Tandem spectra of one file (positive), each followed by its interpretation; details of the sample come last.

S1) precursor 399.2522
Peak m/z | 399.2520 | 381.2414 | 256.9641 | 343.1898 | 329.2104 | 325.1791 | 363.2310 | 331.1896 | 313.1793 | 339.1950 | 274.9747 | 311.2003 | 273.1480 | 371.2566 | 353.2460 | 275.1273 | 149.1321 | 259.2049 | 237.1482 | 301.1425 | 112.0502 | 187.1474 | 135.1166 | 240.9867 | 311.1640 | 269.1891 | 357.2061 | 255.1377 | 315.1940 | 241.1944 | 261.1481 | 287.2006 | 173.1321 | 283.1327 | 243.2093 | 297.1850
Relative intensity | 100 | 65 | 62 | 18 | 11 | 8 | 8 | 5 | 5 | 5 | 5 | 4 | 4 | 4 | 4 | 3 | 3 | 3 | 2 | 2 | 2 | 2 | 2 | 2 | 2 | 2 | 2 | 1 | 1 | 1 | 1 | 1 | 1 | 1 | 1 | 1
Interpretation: Likely formula C25H34O4 ([M+H]+, ion C25H35O4+). Elutes at 3.6 min.
Ranked candidates for C25H34O4 [M+H]+: C=C(C)C1CC23C(=O)C(C(=O)C(C)C)=C(O)C(CC=C(C)C)(CC2C1(C)C)C3=O, p=14%; CC(C)=CCC1(CC=C(C)C)C(=O)C(C(=O)C(C)C)=C(O)C2=C1OC(C)(C)C=C2, p=5%; none of these, p=81%
Peak formulas, by exact mass: 149.1321: C11H17+; 273.1480: C17H21O3+; 275.1273: C16H19O4+; 311.2003: C21H27O2+ (loss of C4H8O2); 313.1793: C20H25O3+ (loss of C5H10O); 325.1791: C21H25O3+ (loss of C4H10O); 329.2104: C21H29O3+ (loss of C4H6O); 331.1896: C20H27O4+ (loss of C5H8); 339.1950: C22H27O3+ (loss of C3H8O); 343.1898: C21H27O4+ (loss of C4H8); 353.2460: C24H33O2+ (loss of CH2O2); 363.2310: C25H31O2+ (loss of 2 H2O); 371.2566: C24H35O3+ (loss of CO); 381.2414: C25H33O3+ (loss of H2O); 399.2520: C25H35O4+ (precursor)

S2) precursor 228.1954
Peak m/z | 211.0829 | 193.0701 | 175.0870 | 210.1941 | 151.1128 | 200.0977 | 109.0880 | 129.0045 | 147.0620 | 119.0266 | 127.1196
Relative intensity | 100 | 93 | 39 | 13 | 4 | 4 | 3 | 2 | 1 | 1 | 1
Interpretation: Best ion formula, uncertain: C13H26NO2+. Much of the strong signal is not assigned to this ion. Elutes at 3.6 min.

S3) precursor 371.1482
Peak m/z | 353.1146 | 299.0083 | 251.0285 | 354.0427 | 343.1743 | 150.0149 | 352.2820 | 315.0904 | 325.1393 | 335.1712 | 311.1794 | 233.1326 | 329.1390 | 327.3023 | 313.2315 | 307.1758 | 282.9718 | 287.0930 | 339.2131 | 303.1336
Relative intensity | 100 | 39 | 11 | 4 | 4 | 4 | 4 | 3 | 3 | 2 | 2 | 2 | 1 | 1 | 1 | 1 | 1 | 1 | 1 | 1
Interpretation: The ion is C21H23O6+. A better scan would help confirm this. Much of the strong signal is not assigned to this ion. Elutes at 3.6 min.

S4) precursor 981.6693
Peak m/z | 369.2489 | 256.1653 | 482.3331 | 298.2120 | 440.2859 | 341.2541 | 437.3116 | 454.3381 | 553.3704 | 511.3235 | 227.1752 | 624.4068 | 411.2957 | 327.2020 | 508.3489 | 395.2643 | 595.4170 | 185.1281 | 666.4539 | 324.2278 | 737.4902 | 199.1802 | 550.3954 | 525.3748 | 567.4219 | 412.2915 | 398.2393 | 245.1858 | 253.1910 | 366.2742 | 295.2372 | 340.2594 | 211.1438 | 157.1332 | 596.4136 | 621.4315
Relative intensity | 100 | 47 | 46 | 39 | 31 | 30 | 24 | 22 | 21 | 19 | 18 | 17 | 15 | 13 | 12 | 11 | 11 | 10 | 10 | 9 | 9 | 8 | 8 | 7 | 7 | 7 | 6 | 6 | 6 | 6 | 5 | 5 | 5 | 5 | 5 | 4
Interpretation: Best ion formula, uncertain: C48H89N10O11+. Elutes at 3.7 min.
Peak formulas, by exact mass: 157.1332: C8H17N2O+; 185.1281: C9H17N2O2+; 199.1802: C11H23N2O+; 211.1438: C11H19N2O2+; 227.1752: C12H23N2O2+; 245.1858: C12H25N2O3+; 253.1910: C14H25N2O2+; 256.1653: C12H22N3O3+; 295.2372: C17H31N2O2+; 298.2120: C15H28N3O3+; 324.2278: C17H30N3O3+; 340.2594: C18H34N3O3+; 341.2541: C17H33N4O3+; 366.2742: C20H36N3O3+

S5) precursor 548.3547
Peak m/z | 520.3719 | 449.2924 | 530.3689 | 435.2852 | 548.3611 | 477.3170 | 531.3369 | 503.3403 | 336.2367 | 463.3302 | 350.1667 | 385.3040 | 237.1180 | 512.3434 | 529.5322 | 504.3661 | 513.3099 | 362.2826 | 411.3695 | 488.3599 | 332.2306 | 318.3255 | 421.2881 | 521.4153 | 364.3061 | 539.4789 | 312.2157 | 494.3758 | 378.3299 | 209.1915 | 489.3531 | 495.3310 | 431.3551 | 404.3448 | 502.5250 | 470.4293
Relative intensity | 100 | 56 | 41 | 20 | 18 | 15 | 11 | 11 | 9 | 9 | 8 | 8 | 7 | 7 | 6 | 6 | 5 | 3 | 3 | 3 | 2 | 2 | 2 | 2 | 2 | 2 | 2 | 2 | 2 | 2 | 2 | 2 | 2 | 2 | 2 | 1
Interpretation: Best ion formula, uncertain: C27H46N7O5+. A better scan would help confirm this. Much of the strong signal is not assigned to this ion. Elutes at 3.7 min.

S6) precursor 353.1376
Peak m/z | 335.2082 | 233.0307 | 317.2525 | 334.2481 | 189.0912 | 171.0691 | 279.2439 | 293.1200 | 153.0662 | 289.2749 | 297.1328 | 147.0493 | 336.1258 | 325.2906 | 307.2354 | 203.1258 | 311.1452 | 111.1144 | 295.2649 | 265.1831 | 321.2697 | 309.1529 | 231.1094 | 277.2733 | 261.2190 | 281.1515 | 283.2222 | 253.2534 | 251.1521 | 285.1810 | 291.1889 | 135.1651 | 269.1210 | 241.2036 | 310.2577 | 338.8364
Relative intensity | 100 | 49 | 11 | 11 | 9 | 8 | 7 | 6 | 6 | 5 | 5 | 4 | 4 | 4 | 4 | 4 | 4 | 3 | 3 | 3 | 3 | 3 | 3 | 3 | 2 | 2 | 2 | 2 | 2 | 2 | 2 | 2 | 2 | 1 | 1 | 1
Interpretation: The ion is C21H21O5+. A better scan would help confirm this. Much of the strong signal is not assigned to this ion. Elutes at 3.7 min.

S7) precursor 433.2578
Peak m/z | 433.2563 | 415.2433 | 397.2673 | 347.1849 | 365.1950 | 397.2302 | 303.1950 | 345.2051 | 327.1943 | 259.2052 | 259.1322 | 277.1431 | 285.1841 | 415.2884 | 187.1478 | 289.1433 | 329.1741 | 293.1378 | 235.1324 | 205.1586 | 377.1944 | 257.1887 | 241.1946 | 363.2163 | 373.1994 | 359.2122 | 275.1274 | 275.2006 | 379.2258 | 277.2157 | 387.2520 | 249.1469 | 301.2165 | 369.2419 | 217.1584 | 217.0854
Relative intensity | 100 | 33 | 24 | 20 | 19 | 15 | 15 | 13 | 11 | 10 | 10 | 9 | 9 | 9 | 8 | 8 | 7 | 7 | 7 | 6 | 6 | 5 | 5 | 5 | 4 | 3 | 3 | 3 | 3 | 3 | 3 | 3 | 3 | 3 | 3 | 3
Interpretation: Likely formula C25H36O6 ([M+H]+, ion C25H37O6+). Elutes at 3.7 min.
Ranked candidates for C25H36O6 [M+H]+: Colupdox a, CC(C)=CCC12CC(C(C)(C)O)OC1=C(CC1OC1(C)C)C(O)=C(C(=O)C(C)C)C2=O, p=10%; none of these, p=90%
Peak formulas, by exact mass: 187.1478: C14H19+; 205.1586: C14H21O+; 217.0854: C13H13O3+; 217.1584: C15H21O+; 235.1324: C14H19O3+; 241.1946: C18H25+; 249.1469: C15H21O3+; 257.1887: C18H25O+; 259.1322: C16H19O3+; 259.2052: C18H27O+; 275.1274: C16H19O4+; 275.2006: C18H27O2+; 277.1431: C16H21O4+; 277.2157: C18H29O2+; 285.1841: C19H25O2+; 289.1433: C17H21O4+; 293.1378: C16H21O5+; 301.2165: C20H29O2+; 303.1950: C19H27O3+; 327.1943: C21H27O3+; 329.1741: C20H25O4+; 345.2051: C21H29O4+ (loss of C4H8O2); 347.1849: C20H27O5+ (loss of C5H10O); 363.2163: C21H31O5+ (loss of C4H6O); 365.1950: C20H29O6+ (loss of C5H8); 369.2419: C24H33O3+ (loss of CH2O2 + H2O); 373.1994: C22H29O5+ (loss of C3H8O); 377.1944: C21H29O6+ (loss of C4H8); 379.2258: C25H31O3+ (loss of 3 H2O); 387.2520: C24H35O4+ (loss of CH2O2); 433.2563: C25H37O6+ (precursor)

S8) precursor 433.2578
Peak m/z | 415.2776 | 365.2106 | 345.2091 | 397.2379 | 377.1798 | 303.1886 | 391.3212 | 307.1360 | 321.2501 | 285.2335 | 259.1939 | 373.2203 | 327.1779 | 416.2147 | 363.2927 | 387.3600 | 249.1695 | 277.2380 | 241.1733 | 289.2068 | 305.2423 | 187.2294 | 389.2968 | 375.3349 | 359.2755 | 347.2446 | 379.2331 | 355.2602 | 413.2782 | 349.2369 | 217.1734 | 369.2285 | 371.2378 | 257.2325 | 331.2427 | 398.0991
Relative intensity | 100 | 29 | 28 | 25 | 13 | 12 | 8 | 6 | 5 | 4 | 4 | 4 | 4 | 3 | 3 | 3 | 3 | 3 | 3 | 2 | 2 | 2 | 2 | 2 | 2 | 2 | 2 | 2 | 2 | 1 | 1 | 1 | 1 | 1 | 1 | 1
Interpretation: Best ion formula, uncertain: C25H37O6+. A better scan would help confirm this. Much of the strong signal is not assigned to this ion. Elutes at 3.7 min.

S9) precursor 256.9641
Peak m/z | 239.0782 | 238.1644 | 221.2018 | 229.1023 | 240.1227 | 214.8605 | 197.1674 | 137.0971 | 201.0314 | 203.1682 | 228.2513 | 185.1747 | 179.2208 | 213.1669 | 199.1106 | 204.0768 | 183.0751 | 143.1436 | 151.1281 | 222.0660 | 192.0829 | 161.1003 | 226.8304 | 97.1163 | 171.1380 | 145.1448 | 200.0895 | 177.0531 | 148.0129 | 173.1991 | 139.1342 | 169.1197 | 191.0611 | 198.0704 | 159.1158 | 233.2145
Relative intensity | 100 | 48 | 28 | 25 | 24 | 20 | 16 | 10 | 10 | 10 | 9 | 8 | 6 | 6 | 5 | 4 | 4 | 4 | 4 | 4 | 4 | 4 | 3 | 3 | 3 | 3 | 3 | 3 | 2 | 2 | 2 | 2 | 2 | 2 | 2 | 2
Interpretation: Reads as inorganic or metal-containing ion. A better scan would help confirm this. Elutes at 3.8 min.

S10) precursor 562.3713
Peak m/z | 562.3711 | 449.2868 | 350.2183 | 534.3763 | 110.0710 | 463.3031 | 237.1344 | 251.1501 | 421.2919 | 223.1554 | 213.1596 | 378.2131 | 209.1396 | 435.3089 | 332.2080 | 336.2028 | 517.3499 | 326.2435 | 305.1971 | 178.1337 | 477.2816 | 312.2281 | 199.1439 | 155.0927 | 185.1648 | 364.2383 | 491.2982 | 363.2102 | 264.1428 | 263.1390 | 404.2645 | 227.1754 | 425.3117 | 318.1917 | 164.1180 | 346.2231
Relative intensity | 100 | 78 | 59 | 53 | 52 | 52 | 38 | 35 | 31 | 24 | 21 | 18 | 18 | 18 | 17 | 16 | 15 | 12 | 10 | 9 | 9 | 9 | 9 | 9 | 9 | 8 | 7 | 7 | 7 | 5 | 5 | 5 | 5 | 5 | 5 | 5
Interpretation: Likely formula C28H47N7O5 ([M+H]+, ion C28H48N7O5+). Likely class: Carboxylic acids and derivatives. Elutes at 3.8 min.
Peak formulas, by exact mass: 110.0710: C5H8N3+; 155.0927: C6H11N4O+; 164.1180: C9H14N3+; 178.1337: C10H16N3+; 185.1648: C10H21N2O+; 199.1439: C10H19N2O2+; 209.1396: C10H17N4O+; 213.1596: C11H21N2O2+; 223.1554: C11H19N4O+; 227.1754: C12H23N2O2+; 237.1344: C11H17N4O2+; 251.1501: C12H19N4O2+; 263.1390: C14H19N2O3+; 305.1971: C16H25N4O2+; 312.2281: C16H30N3O3+; 318.1917: C16H24N5O2+; 326.2435: C17H32N3O3+; 332.2080: C17H26N5O2+; 336.2028: C16H26N5O3+; 346.2231: C18H28N5O2+; 350.2183: C17H28N5O3+; 378.2131: C18H28N5O4+; 404.2645: C21H34N5O3+; 425.3117: C22H41N4O4+; 449.2868: C22H37N6O4+; 477.2816: C23H37N6O5+ (loss of C5H11N); 517.3499: C27H45N6O4+ (loss of CH3NO); 534.3763: C27H48N7O4+ (loss of CO); 562.3711: C28H48N7O5+ (precursor)

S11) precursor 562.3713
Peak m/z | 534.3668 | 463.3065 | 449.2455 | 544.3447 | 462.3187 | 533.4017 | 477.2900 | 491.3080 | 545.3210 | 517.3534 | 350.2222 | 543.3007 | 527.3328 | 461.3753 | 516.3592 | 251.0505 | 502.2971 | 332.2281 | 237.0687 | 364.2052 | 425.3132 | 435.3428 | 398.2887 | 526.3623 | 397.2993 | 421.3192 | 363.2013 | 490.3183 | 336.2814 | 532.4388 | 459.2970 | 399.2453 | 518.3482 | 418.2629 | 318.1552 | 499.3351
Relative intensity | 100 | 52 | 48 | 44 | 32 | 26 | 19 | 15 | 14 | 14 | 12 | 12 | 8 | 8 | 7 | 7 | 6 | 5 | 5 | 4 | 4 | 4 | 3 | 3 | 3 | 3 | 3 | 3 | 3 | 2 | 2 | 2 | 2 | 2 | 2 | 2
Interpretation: Best ion formula, uncertain: C28H48N7O5+. A better scan would help confirm this. Elutes at 3.8 min.

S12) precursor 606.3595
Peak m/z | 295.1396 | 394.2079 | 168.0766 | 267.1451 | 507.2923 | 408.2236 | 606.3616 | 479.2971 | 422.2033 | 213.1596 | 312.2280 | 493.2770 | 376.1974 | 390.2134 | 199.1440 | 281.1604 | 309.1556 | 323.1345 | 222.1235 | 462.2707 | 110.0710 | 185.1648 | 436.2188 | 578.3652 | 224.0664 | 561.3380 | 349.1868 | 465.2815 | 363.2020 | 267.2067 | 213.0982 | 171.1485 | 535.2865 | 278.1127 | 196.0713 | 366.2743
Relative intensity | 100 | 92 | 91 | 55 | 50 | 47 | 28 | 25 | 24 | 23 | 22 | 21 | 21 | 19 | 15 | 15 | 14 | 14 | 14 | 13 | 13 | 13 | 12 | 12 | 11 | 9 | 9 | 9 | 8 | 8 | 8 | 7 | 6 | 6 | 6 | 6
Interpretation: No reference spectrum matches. Formula: undetermined. Losses from the precursor: CO to 578.3652. Small ions: 171.1485 C9H19N2O+, 110.0710 C5H8N3+. Elutes at 3.9 min.

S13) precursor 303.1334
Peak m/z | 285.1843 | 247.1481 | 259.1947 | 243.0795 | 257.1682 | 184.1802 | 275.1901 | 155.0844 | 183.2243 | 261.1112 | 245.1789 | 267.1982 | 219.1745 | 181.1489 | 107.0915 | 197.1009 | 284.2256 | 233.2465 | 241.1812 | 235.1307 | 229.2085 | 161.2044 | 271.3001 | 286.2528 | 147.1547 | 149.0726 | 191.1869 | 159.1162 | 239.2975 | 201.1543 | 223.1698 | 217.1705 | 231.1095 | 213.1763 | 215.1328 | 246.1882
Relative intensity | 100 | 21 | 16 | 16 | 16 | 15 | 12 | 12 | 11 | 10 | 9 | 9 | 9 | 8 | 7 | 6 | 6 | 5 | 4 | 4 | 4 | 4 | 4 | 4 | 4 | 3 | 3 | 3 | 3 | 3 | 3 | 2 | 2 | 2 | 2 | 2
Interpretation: Best ion formula, uncertain: C16H19N2O4+. A better scan would help confirm this. Much of the strong signal is not assigned to this ion. Elutes at 3.9 min.

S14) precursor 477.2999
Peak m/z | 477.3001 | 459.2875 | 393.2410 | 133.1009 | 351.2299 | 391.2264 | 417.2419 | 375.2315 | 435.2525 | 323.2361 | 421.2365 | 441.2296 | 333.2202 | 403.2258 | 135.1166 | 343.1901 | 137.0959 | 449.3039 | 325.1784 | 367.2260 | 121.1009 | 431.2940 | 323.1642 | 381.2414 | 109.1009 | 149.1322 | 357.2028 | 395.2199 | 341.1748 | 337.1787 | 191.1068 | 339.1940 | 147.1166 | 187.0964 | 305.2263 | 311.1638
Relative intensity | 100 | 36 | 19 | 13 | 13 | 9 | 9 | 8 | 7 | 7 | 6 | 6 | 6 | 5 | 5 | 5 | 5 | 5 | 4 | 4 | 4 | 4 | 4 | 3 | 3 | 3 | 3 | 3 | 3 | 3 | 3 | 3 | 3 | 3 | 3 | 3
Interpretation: Best ion formula, uncertain: C31H41O4+. May be an in-source fragment. Elutes at 3.9 min.
Peak formulas, by exact mass: 109.1009: C8H13+; 121.1009: C9H13+; 133.1009: C10H13+; 135.1166: C10H15+; 137.0959: C9H13O+; 147.1166: C11H15+; 149.1322: C11H17+; 187.0964: C9H15O4+; 191.1068: C12H15O2+; 305.2263: C23H29+; 311.1638: C20H23O3+; 323.1642: C21H23O3+; 323.2361: C23H31O+; 325.1784: C21H25O3+; 333.2202: C24H29O+; 337.1787: C22H25O3+; 339.1940: C22H27O3+; 341.1748: C21H25O4+; 343.1901: C21H27O4+; 351.2299: C24H31O2+; 367.2260: C24H31O3+; 375.2315: C26H31O2+; 381.2414: C25H33O3+ (loss of C6H8O); 391.2264: C26H31O3+ (loss of C5H10O); 393.2410: C26H33O3+ (loss of C5H8O); 395.2199: C25H31O4+ (loss of C6H10); 403.2258: C27H31O3+ (loss of C4H10O); 417.2419: C28H33O3+ (loss of C3H8O); 421.2365: C27H33O4+ (loss of C4H8); 431.2940: C30H39O2+ (loss of CH2O2); 435.2525: C28H35O4+ (loss of C3H6); 449.3039: C30H41O3+ (loss of CO); 459.2875: C31H39O3+ (loss of H2O); 477.3001: C31H41O4+ (precursor)

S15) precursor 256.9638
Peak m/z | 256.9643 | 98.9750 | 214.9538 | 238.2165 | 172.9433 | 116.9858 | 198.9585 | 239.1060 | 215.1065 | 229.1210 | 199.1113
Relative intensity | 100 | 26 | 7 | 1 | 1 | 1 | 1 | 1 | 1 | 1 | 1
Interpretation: Reads as inorganic or metal-containing ion. Elutes at 3.9 min.

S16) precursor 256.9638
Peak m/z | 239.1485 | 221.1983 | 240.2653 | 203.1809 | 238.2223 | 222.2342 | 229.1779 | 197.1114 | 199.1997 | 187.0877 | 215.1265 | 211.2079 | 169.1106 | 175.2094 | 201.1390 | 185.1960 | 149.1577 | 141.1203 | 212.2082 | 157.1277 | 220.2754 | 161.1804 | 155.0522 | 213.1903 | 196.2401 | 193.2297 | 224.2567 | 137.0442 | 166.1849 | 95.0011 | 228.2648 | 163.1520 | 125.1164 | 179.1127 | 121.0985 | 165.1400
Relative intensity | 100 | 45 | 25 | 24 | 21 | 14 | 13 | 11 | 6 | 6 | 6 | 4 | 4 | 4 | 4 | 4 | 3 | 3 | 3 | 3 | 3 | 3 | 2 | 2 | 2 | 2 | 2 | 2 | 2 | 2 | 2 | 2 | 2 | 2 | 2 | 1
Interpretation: Reads as inorganic or metal-containing ion. A better scan would help confirm this. Elutes at 3.9 min.

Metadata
Source given for the study: soil microbial community
Instrument: LTQ Orbitrap Velos Pro
Time: 90 min after wet-up
Material: arid grassland soil
Method: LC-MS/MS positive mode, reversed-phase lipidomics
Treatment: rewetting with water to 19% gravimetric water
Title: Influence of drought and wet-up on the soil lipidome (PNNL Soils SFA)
